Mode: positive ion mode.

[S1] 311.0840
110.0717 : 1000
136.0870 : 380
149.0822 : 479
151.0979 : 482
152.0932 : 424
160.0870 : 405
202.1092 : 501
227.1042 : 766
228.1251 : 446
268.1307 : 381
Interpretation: No annotation. Eluted at 724 s.

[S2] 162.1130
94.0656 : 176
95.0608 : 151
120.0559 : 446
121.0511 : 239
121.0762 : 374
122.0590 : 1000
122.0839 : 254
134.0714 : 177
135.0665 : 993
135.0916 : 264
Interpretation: Ion formula C7H16NO3+; adduct and structure open. A better scan would help confirm this. Eluted at 724 s.

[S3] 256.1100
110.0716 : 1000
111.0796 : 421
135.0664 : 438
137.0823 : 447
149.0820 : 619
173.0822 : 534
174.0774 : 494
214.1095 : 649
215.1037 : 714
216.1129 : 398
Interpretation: Reads as inorganic or metal-containing ion. A better scan would help confirm this. Eluted at 723 s.

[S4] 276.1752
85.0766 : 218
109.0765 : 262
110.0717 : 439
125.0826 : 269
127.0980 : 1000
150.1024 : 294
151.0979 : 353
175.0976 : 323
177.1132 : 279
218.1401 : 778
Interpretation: By mass alone: 85.0766 C4H9N2+. Eluted at 723 s.

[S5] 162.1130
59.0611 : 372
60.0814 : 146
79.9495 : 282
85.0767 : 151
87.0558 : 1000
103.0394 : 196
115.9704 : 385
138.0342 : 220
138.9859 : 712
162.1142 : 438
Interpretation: Ion formula C7H16NO3+; adduct and structure open. Much of the strong signal is not assigned to this ion. Eluted at 750 s.

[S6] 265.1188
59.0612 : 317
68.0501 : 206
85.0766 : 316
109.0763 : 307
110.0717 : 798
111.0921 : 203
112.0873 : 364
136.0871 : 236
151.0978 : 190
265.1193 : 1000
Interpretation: Best ion formula, uncertain: C13H17N2O4+. A better scan would help confirm this. Eluted at 723 s.
Peak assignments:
m/z 59.0612 C2H7N2+
m/z 68.0501 C4H6N+
m/z 85.0766 C4H9N2+
m/z 109.0763 C6H9N2+
m/z 111.0921 C6H11N2+
m/z 265.1193 C13H17N2O4+ precursor

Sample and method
Source given for the study: chemicals
Acquired on: Q Exactive Plus
Sample: time: 40320 min; material: hydroxybupropion; dose: 0.05 uM; setting: Metal surface
Study: Swabbing Project Massive Documents data
Keywords: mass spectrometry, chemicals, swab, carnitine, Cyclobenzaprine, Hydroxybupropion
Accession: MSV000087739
